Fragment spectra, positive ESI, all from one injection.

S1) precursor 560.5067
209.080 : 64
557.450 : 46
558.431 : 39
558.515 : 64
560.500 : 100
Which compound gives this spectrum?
Tentative composition C34H67NNaO3+. Another ion of the same compound would help confirm this. It comes off at 13.8 min.

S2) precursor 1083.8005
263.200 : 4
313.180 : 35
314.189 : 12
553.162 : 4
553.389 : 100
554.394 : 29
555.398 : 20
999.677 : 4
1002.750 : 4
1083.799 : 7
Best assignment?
Tentative composition C60H116NaO10S2+. Another ion of the same compound would help confirm this. Much of the strong signal is not assigned to this ion. It comes off at 12.7 min.

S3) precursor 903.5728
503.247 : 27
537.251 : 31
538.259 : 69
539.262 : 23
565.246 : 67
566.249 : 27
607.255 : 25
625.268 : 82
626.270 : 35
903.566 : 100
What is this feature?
Tentatively C=Cc1c(C)c2cc3nc(c4c5nc(cc6[nH]c(cc1[nH]2)c(C)c6CC)C(C)=C5C(=O)OC4(O)C(=O)OC)C(CCC(=O)OCC=C(C)CCCC(C)CCCC(C)CCCC(C)C)C3C or a related isomer (C55H74N4O7, [M+H]+). This scan alone may not settle the call. (p = 0.57). It comes off at 12.8 min.
Peak assignments: m/z 537.251 C32H33N4O4+; m/z 565.246 C33H33N4O5+; m/z 607.255 C35H35N4O6+; m/z 625.268 C35H37N4O7+; m/z 903.566 precursor
Chance of each structure for C55H74N4O7 [M+H]+: C=Cc1c(C)c2cc3nc(c4c5nc(cc6[nH]c(cc1[nH]2)c(C)c6CC)C(C)=C5C(=O)OC4(O)C(=O)OC)C(CCC(=O)OCC=C(C)CCCC(C)CCCC(C)CCCC(C)C)C3C 0.57; not listed 0.43

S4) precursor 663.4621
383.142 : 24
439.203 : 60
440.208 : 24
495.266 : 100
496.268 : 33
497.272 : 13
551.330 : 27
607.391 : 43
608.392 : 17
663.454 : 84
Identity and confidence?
[M+H]+ of C42H63O4P, probably Tris(2,4-di-tert-butylphenyl)phosphate, CC(C)(C)c1ccc(OP(=O)(Oc2ccc(C(C)(C)C)cc2C(C)(C)C)Oc2ccc(C(C)(C)C)cc2C(C)(C)C)c(C(C)(C)C)c1. (p = 0.74). It comes off at 14.1 min.
Peak assignments: m/z 383.142 C22H24O4P+; m/z 439.203 C26H32O4P+; m/z 495.266 C30H40O4P+; m/z 551.330 C34H48O4P+; m/z 607.391 C38H56O4P+ (loss of C4H8); m/z 663.454 precursor
Chance of each structure for C42H63O4P [M+H]+: Tris(2,4-di-tert-butylphenyl)phosphate, CC(C)(C)c1ccc(OP(=O)(Oc2ccc(C(C)(C)C)cc2C(C)(C)C)Oc2ccc(C(C)(C)C)cc2C(C)(C)C)c(C(C)(C)C)c1 0.74; not listed 0.26

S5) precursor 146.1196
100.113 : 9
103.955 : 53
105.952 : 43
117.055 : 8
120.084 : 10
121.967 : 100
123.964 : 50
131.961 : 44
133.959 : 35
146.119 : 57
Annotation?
Likely inorganic or metal-containing ion. (p = 0.80). It comes off at 14.0 min.

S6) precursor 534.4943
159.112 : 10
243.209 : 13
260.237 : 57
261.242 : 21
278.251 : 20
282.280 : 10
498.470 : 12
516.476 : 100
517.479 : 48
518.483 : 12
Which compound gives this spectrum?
Tentatively the lipid Cer 34:3;O2 (C34H63NO3, [M+H]+). (p = 0.57). It comes off at 12.8 min.
Peak assignments: m/z 243.209 C18H27+; m/z 260.237 C18H30N+; m/z 278.251 C18H32NO+; m/z 282.280 C18H36NO+; m/z 498.470 C34H60NO+ (loss of 2 H2O); m/z 516.476 C34H62NO2+ (loss of H2O)

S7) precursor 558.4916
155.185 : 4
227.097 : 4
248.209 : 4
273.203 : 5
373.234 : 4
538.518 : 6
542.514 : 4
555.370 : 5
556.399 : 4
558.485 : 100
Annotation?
Ion formula C34H65NNaO3+; adduct and structure open. Another ion of the same compound would help confirm this. It comes off at 13.4 min.

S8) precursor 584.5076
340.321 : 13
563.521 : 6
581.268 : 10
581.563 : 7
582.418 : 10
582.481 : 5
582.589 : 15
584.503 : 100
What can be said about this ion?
Tentative composition C36H67NNaO3+. Another ion of the same compound would help confirm this. It comes off at 13.7 min.

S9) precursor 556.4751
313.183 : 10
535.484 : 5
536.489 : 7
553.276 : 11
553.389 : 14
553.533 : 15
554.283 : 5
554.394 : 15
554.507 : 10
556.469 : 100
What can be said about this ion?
Ion formula C34H63NNaO3+; adduct and structure open. Another ion of the same compound would help confirm this. It comes off at 12.8 min.

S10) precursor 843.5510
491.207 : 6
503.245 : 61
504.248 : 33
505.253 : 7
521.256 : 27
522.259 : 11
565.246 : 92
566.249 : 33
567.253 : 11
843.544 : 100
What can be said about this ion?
Tentative composition C53H71N4O5+. This scan alone may not settle the call. (p = 0.58). It comes off at 12.8 min.
Peak assignments: m/z 491.207 C30H27N4O3+; m/z 503.245 C32H31N4O2+; m/z 521.256 C32H33N4O3+; m/z 565.246 C33H33N4O5+; m/z 843.544 precursor
Chance of each structure for C53H70N4O5 [M+H]+: Aristophyll-C, C=Cc1c(C)c2cc3nc(c4c5[nH]c(cc6nc(cc1[nH]2)C(C)=C6CC)c(C)c5C(=O)OC4=O)C(CCC(=O)OCC=C(C)CCCC(C)CCCC(C)CCCC(C)C)C3C 0.21; C=CC1=C(C)c2cc3[nH]c(c4c5[nH]c(cc6nc(cc1n2)C(C)=C6CC)c(C)c5C(=O)OC4=O)C(CCC(=O)OCC(C)=CCCC(C)CCCC(C)CCCC(C)CC)C3C 0.03; not listed 0.76

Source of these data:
Organism or sample type: Cyanobacteria
Acquired on: maXis
Preparation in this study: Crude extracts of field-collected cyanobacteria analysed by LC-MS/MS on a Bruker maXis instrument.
Method: maXis LC-MS/MS
Material: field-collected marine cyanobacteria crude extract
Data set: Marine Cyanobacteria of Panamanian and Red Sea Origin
Tags: cyanobacteria
Repository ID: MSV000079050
